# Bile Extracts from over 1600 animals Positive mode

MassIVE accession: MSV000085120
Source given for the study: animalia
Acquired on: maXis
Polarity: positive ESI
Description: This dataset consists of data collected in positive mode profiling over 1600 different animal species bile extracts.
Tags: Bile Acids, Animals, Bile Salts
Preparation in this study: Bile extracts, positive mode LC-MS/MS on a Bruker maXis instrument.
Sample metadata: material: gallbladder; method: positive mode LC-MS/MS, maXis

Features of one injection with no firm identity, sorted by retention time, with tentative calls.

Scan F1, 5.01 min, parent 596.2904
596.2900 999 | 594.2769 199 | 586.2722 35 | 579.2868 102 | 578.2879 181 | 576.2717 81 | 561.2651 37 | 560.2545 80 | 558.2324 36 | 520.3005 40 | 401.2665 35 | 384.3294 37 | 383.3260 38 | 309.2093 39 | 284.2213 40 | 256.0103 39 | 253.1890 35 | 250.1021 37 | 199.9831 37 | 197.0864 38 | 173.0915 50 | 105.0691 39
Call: No formula scored well. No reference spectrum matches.

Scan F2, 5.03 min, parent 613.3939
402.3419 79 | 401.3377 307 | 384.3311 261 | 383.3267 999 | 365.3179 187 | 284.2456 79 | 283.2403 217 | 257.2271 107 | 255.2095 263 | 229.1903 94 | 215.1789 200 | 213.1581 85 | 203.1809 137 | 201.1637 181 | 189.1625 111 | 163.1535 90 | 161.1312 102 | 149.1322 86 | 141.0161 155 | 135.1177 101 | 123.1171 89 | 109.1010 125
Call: Assigned ions: 401.3377 C27H45O2+, 383.3267 C27H43O+, 283.2403 C21H31+, 255.2095 C19H27+. Ion C33H57O10+, likely [M+H]+ of C33H56O10; structure open. Likely class: Steroids and steroid derivatives.

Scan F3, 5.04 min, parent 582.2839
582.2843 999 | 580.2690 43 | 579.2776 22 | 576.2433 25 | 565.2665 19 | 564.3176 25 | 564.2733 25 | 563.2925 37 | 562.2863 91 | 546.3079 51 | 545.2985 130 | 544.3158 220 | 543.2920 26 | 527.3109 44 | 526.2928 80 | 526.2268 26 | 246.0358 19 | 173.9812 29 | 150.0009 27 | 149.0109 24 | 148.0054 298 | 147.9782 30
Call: Mass differences fit HCl to 546.3079. No formula scored well. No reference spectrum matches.

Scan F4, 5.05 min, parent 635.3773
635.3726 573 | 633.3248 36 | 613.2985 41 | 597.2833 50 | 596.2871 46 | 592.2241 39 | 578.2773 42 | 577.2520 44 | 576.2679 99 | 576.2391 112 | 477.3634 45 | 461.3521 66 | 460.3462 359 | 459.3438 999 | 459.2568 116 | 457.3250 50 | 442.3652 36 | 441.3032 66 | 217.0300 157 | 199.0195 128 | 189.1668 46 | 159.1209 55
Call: Mass differences fit C6H8O6 to 459.3438. Best ion formula, uncertain: C35H55O10+. A better scan would help confirm this.

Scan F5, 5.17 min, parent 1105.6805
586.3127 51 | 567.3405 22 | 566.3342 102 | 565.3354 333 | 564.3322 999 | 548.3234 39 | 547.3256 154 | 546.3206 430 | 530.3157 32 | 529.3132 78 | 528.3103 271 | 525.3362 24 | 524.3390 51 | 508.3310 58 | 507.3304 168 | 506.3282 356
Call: Best ion formula, uncertain: C58H102N2NaO12S2+. Much of the strong signal is not assigned to this ion.

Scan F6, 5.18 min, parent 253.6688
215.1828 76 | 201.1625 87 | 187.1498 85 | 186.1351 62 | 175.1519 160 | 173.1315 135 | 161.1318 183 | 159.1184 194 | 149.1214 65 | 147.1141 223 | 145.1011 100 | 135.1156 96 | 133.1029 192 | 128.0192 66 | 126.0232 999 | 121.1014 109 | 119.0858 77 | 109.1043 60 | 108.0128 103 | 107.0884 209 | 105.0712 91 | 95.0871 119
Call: No formula scored well. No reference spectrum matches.

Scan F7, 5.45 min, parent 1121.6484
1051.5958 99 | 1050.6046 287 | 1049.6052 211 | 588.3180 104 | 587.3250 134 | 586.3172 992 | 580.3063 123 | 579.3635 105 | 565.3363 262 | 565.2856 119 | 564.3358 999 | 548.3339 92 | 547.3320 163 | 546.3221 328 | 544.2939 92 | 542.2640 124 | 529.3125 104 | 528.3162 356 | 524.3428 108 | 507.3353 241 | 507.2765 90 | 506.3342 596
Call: Best ion formula, uncertain: C58H102KN2O12S2+. Another ion of the same compound would help confirm this. Much of the strong signal is not assigned to this ion.

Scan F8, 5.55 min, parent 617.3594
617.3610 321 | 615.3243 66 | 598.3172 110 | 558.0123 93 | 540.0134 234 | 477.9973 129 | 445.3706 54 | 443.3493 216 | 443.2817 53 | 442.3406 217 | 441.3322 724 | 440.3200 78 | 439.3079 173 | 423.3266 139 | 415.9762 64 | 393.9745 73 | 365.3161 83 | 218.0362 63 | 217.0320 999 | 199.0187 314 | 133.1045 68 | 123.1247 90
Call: Mass differences fit C6H8O6 to 441.3322. Ion C33H54NaO9+, likely [M+Na]+ of C33H54O9; structure open. A better scan would help confirm this.

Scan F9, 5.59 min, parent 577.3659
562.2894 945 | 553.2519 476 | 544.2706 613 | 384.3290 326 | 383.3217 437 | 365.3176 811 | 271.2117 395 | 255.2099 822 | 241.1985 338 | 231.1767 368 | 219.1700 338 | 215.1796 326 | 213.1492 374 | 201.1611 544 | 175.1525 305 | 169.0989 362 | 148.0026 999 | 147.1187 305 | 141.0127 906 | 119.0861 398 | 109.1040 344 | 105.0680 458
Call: Best ion formula, uncertain: C33H53O8+. A better scan would help confirm this. Much of the strong signal is not assigned to this ion.

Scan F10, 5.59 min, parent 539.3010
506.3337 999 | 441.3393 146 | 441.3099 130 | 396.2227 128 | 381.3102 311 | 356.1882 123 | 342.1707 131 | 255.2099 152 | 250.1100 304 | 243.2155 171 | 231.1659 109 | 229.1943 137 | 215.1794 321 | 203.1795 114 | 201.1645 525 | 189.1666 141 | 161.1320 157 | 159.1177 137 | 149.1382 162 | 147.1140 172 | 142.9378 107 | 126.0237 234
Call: Best ion formula, uncertain: C27H48NaO7S+. A better scan would help confirm this.

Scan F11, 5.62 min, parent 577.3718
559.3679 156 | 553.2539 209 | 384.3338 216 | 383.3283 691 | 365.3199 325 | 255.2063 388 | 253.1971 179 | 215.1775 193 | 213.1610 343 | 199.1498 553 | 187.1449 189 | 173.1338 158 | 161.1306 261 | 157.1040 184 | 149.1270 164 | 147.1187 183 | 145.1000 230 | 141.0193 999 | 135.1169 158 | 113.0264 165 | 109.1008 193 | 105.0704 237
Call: Peaks explained: 383.3283 C27H43O+, 365.3199 C27H41+, 141.0193 C6H5O4+, 105.0704 C8H9+. Composition C33H53O8+; not identified further.

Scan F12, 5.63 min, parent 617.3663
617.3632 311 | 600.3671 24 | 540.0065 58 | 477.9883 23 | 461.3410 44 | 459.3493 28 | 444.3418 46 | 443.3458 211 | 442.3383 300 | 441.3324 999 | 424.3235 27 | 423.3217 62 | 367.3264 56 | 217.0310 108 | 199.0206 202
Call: Mass differences fit C6H8O6 to 441.3324. Best ion formula, uncertain: C33H54NaO9+. A better scan would help confirm this.

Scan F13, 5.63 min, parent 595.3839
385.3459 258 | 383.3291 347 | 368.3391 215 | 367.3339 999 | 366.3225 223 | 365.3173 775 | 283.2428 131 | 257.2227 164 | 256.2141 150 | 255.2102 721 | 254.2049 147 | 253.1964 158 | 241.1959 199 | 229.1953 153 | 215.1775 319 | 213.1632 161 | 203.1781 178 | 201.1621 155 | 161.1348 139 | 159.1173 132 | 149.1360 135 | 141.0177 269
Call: Best ion formula, uncertain: C33H55O9+.
Ranked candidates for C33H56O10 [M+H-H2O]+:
26% cholestane-3,7,12,25-tetrol-3-glucuronide, CC(CCCC(C)(C)O)C1CCC2C3C(O)CC4CC(OC5OC(C(=O)O)C(O)C(O)C5O)CCC4(C)C3CC(O)C12C
74% not listed

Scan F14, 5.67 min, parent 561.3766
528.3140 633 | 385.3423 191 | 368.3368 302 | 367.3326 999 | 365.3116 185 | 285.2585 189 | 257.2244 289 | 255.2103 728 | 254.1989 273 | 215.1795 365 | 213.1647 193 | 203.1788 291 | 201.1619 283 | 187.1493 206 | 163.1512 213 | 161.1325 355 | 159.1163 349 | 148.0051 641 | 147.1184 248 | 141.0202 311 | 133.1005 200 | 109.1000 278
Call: Mass differences fit C6H8O6 to 385.3423. Main product ions: 367.3326 C27H43+, 255.2103 C19H27+, 215.1795 C16H23+. Best ion formula, uncertain: C33H53O7+.
Ranked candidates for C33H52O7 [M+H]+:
28% Vitamin D3 glucosiduronate, C=C1CCC(OC2OC(C(=O)O)C(O)C(O)C2O)CC1=CC=C1CCCC2(C)C1CCC2C(C)CCCC(C)C
72% not listed

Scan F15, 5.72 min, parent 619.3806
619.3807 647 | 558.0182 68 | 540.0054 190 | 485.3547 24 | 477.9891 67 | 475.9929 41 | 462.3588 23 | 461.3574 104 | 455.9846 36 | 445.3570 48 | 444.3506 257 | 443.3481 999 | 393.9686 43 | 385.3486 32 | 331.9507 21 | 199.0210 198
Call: Mass differences fit C6H8O6 to 443.3481. Best ion formula, uncertain: C33H56NaO9+.

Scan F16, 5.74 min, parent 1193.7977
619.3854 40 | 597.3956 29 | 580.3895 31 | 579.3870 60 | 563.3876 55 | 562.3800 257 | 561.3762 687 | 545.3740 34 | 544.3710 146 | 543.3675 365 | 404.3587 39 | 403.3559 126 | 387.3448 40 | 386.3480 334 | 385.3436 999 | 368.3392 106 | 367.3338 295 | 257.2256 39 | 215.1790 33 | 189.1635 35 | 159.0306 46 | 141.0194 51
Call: Best ion formula, uncertain: C66H113O18+. Another ion of the same compound would help confirm this. Much of the strong signal is not assigned to this ion.

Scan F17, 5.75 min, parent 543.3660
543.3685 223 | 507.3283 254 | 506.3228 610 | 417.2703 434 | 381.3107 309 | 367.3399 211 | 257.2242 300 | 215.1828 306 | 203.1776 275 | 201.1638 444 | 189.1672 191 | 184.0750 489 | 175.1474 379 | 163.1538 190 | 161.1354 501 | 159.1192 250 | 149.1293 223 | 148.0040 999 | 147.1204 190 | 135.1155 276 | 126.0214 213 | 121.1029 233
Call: Mass differences fit C6H10O5 to 381.3107. Low-mass fragments fit 163.1538 C6H19N4O+. No formula scored well. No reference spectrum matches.

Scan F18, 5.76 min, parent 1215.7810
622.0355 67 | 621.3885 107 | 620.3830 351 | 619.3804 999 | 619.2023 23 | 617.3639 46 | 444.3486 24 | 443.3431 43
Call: Composition C66H112NaO18+; not identified further. Another ion of the same compound would help confirm this. Much of the strong signal is not assigned to this ion.

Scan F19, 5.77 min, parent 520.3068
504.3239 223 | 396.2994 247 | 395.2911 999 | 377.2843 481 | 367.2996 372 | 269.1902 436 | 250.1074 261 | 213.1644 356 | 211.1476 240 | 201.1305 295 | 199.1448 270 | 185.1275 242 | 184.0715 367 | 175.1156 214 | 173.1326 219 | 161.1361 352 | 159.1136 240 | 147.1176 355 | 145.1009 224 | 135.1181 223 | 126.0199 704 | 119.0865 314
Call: Low-mass fragments fit 173.1326 C13H17+, 145.1009 C11H13+, 135.1181 C10H15+. No formula scored well. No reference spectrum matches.

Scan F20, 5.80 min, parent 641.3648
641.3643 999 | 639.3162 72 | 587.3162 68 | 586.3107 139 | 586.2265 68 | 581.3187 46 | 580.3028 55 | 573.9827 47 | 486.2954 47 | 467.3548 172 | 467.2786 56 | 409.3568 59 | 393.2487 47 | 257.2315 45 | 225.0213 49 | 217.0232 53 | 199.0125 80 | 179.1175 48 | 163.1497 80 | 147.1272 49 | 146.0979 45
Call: Composition C35H54NaO9+; not identified further. A better scan would help confirm this.

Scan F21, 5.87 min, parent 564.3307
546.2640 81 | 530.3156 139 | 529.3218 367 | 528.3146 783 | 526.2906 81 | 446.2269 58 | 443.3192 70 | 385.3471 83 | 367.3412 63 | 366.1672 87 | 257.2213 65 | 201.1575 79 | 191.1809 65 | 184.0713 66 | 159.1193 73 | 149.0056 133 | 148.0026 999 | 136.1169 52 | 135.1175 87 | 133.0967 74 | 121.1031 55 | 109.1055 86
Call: Fragments: 367.3412 C24H47S+, 366.1672 C17H29NNaO4S+, 191.1809 C14H23+, 184.0713 C10H11NNaO+, 159.1193 C9H19S+, 135.1175 C10H15+. Ion C29H51NNaO6S+, likely [M+Na]+ of C29H51NO6S; structure open. Likely class: Steroids and steroid derivatives.
Ranked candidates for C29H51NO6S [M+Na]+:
17% 3alpha,7alpha-dihydroxy-5beta-cholestan-26-oyl taurine, CC(CCCC(C)C1CCC2C3C(O)CC4CC(O)CCC4(C)C3CCC12C)C(=O)NCCS(=O)(=O)O
5% CC(CCCCCC(=O)NCCS(=O)(=O)O)C1CCC2C3CCC4CC(O)CCC4(C)C3CC(O)C12C (in silico)
3% CCCC1(O)CC2CC(O)CCC2(C)C2CCC3(C)C(C(C)CCC(=O)NCCS(=O)(=O)O)CCC3C21
75% not listed

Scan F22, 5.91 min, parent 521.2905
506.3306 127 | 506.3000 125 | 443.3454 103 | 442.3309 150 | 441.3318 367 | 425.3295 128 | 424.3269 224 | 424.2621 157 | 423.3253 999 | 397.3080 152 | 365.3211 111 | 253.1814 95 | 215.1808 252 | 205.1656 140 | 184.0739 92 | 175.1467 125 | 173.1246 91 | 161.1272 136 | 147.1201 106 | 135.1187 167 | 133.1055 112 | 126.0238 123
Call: Ion C27H46NaO6S+, likely [M+Na]+ of C27H46O6S; structure open. A better scan would help confirm this.
